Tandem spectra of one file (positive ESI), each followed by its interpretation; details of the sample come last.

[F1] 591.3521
55.0515 4
57.0705 7 C4H9+
71.0859 14 C5H11+
73.0652 5 C4H9O+
85.1014 7 C6H13+
89.0599 27 C4H9O2+
89.9215 4
91.1257 4
103.9782 5
108.0114 5 C2H6NO2S+
128.0583 5
133.0863 9 C6H13O3+
136.0067 6 C3H6NO3S+
157.0422 5
210.0436 100 C6H12NO5S+
211.0477 6
243.8650 6
319.9859 5
323.6989 4
448.2496 7
Interpretation: Likely formula C25H51NO11S ([M+NH4]+, ion C25H55N2O11S+). Estimated probability 0.78. Elutes at 4.6 min.
Possible structures for C25H51NO11S [M+NH4]+ (probability): CCCCCCCCCOCCOCCOCCOCCOCCOCCOCC(=O)NCCS(=O)(=O)O (in silico), p=0.20; something else, p=0.80

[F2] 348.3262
58.0656 6 C3H8N+
85.1013 6 C6H13+
91.0542 4 C7H7+
113.0964 5 C7H13O+
119.0858 100 C9H11+
120.0891 10
121.1014 4 C9H13+
185.1179 6
228.2323 21 C14H30NO+
277.2160 9
295.2269 22
296.2305 5
348.3264 50 C23H42NO+ (precursor)
Interpretation: Likely formula C23H42NO ([M]+, ion C23H42NO+). Class: Benzene and substituted derivatives. Estimated probability 0.80. Elutes at 4.1 min.
Possible structures for C23H42NO [M]+ (probability): CCc1ccc(C[N+](C)(C)CCCCCCCCCCCCO)cc1 (in silico), p=0.17; something else, p=0.83

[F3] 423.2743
81.0701 13 C6H9+
93.0700 21 C7H9+
95.0856 28 C7H11+
105.0701 12 C8H9+
107.0858 17 C8H11+
109.1014 14 C8H13+
119.0859 10 C9H11+
121.1015 12 C9H13+
133.1014 14 C10H13+
135.1172 12 C10H15+
145.1016 13 C11H13+
147.1171 15 C11H15+
149.1325 9 C11H17+
157.1013 8 C12H13+
159.1171 13 C12H15+
161.1326 8 C12H17+
185.1328 7 C14H17+
323.2370 8 C23H31O+
335.2373 18
341.2480 18 C23H33O2+
351.2328 11 C24H31O2+
353.2477 42
354.2507 8
371.2584 100
372.2613 14
389.2686 13
405.2640 73 C24H37O5+
406.2671 23
Interpretation: Likely formula C24H38O6 ([M+H]+, ion C24H39O6+). Estimated probability 0.91. Elutes at 4.2 min.

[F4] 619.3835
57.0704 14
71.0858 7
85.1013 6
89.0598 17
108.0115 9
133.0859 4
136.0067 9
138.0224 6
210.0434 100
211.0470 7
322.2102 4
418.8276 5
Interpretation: Small ions: 89.0598 C4H9O2+, 85.1013 C6H13+, 71.0858 C5H11+, 57.0704 C4H9+. Commonly read as 89.0598 (polyethylene glycol unit), though other structures fit. Elutes at 5.2 min.

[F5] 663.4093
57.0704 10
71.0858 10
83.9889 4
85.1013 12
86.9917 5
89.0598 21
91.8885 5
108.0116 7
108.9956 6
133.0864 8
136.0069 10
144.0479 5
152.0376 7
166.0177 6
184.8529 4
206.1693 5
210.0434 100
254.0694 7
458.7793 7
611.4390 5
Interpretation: Small ions: 133.0864 C6H13O3+, 89.0598 C4H9O2+, 85.1013 C6H13+, 71.0858 C5H11+, 57.0704 C4H9+. Commonly read as 89.0598 (polyethylene glycol unit), though other structures fit. Elutes at 5.2 min.

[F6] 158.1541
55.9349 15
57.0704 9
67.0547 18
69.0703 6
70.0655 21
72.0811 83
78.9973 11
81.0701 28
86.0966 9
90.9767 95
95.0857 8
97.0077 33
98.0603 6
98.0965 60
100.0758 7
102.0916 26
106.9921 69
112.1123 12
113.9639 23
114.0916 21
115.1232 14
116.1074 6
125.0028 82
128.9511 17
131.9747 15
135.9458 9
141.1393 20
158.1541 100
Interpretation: Best ion formula, uncertain: C9H20NO+. Some main peaks are unassigned, so the spectrum may be mixed. Elutes at 4.6 min.

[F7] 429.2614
60.0813 22
77.9768 5
81.0701 12 C6H9+
85.0285 44 C4H5O2+
90.9768 9
91.8890 5
95.0856 10 C7H11+
107.0855 5 C8H11+
109.1017 5 C8H13+
112.9517 5
121.1014 10 C9H13+
123.0807 6 C8H11O+
123.1169 5 C9H15+
135.1170 5 C10H15+
137.0969 5 C9H13O+
147.1170 7 C11H15+
159.1169 9 C12H15+
213.1639 6 C16H21+
226.9517 5
232.8314 5
249.1853 10 C16H25O2+
271.2063 6 C19H27O+
272.0719 6
278.9351 6
306.7301 6
429.2613 100 C24H38NaO5+ (precursor)
Interpretation: [M+Na]+ of C24H38O5; probably 7-Ketodeoxycholic acid, CC(CCC(=O)O)C1CCC2C3C(=O)CC4CC(O)CCC4(C)C3CC(O)C12C or a near isomer. Class: Steroids and steroid derivatives. This ion alone may not settle the call. Estimated probability 0.78. Elutes at 4.0 min.

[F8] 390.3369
57.0704 8 C4H9+
58.0656 22 C3H8N+
71.0859 10 C5H11+
91.0543 58 C7H7+
92.0576 4
149.0236 70
150.0270 4
167.0341 6
298.2743 26 C18H36NO2+
299.2774 5
390.3369 100 C25H44NO2+ (precursor)
Interpretation: Likely formula C25H44NO2 ([M]+, ion C25H44NO2+). Class: Benzene and substituted derivatives. Estimated probability 0.93. Elutes at 4.6 min.
Possible structures for C25H44NO2 [M]+ (probability): C[N+](C)(CCCCCCCCCCCCCCCC(=O)O)Cc1ccccc1 (in silico), p=0.17; COC(=O)CCCCCCCCCCCCCC[N+](C)(C)Cc1ccccc1 (in silico), p=0.04; something else, p=0.79

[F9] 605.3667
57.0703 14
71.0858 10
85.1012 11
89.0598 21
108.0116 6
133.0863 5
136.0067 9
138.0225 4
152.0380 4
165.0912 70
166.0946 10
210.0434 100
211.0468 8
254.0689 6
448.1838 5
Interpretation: Small ions: 89.0598 C4H9O2+, 85.1012 C6H13+, 71.0858 C5H11+, 57.0703 C4H9+. Commonly read as 89.0598 (polyethylene glycol unit), though other structures fit. Formula candidates: C30H57N2O6S2+, score 0.31. Elutes at 4.9 min.

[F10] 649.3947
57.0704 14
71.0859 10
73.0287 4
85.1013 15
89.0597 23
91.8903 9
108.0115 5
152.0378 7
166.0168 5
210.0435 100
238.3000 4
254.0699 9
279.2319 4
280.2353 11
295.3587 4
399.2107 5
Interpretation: Small ions: 89.0597 C4H9O2+, 85.1013 C6H13+, 71.0859 C5H11+, 57.0704 C4H9+. Commonly read as 89.0597 (polyethylene glycol unit), though other structures fit. Elutes at 4.9 min.

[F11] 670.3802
60.0813 20 C3H10N+
71.9770 4
73.0287 6 C3H5O2+
85.0285 100 C4H5O2+
87.1141 4
91.8887 7
118.1266 4
123.0444 65 C7H7O2+
124.0475 5
153.1161 5
186.7986 5
197.0954 5
207.0865 5 C8H15O6+
333.2425 30 C21H33O3+
334.2465 10
359.6783 6
435.2740 8 C25H39O6+
436.2785 6
479.4480 5
494.3485 38 C28H48NO6+
495.3512 16
571.3503 5 C30H51O10+
Interpretation: Likely formula C34H55NO12 ([M+H]+, ion C34H56NO12+). Estimated probability 0.90. Elutes at 4.0 min.
Possible structures for C34H55NO12 [M+H]+ (probability): C[N+](C)(C)CC(CC(=O)[O-])OC(=O)CCCCCCCCCCCCCCc1cc(O)cc(OC2OC(C(=O)O)C(O)C(O)C2O)c1 (in silico), p=0.22; something else, p=0.78

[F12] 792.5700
57.0704 11 C4H9+
71.0861 24 C5H11+
73.0653 13 C4H9O+
84.1059 5
85.1015 22 C6H13+
87.0443 16 C4H7O2+
89.0598 100 C4H9O2+
91.0270 5
91.8903 16
104.1072 5
113.0675 5
117.0915 9 C6H13O2+
133.0863 38 C6H13O3+
177.1126 10 C8H17O4+
281.1395 6 C15H21O5+
325.6540 6
369.2717 7
409.4229 6
589.2949 6
634.3655 7
758.2259 6
Interpretation: [M+NH4]+ of C38H78O15; a weak lead is CCCCCCCCCCOCCOCCOCCOCCOCCOCCOCCOCCOCCOCCOCCOCCOCCOCCO or something close to it. Estimated probability 0.68. Elutes at 5.3 min.
Possible structures for C38H78O15 [M+NH4]+ (probability): CCCCCCCCCCOCCOCCOCCOCCOCCOCCOCCOCCOCCOCCOCCOCCOCCOCCO, p=0.68; something else, p=0.32

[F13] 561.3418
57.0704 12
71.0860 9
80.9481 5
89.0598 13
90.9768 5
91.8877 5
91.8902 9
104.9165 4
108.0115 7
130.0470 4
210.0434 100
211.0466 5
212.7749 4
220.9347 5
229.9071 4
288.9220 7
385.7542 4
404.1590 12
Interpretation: Small ions: 89.0598 C4H9O2+, 71.0860 C5H11+, 57.0704 C4H9+. Elutes at 4.8 min.

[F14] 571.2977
88.0394 7 C3H6NO2+
89.0597 11 C4H9O2+
98.9844 4 H4O4P+
106.0499 11 C3H8NO3+
116.0344 12 C4H6NO3+
133.0863 8 C6H13O3+
145.0610 100 C5H9N2O3+
146.0643 8
151.0754 16 C9H11O2+
173.0220 6 C3H10O6P+
187.0719 5 C7H11N2O4+
191.1072 7 C12H15O2+
257.2443 4
359.2582 7 C23H35O3+
381.2750 11 C21H37N2O4+
399.2857 25 C21H39N2O5+
400.2880 5
Interpretation: Best ion formula, uncertain: C24H48N2O11P+. Estimated probability 0.66. Elutes at 4.7 min.

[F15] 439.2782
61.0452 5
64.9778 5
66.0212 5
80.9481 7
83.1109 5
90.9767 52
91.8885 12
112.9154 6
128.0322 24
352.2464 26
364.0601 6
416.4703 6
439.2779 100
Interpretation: Ion formula C21H40N2NaO6+; adduct and structure open. This scan alone may not settle the call. Elutes at 5.1 min.

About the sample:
Source: Mus musculus
Mass spectrometer: Q Exactive
Study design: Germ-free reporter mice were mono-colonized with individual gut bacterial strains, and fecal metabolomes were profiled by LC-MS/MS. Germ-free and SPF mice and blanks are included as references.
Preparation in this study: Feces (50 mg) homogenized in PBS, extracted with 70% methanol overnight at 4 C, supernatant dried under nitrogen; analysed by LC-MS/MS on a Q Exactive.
Run details: treatment: mono-colonized with Bacteroides ovatus; material: feces
Data set: Mono-Colonized GF Reporter Mice
Tags: Germ-free, Mouse
MassIVE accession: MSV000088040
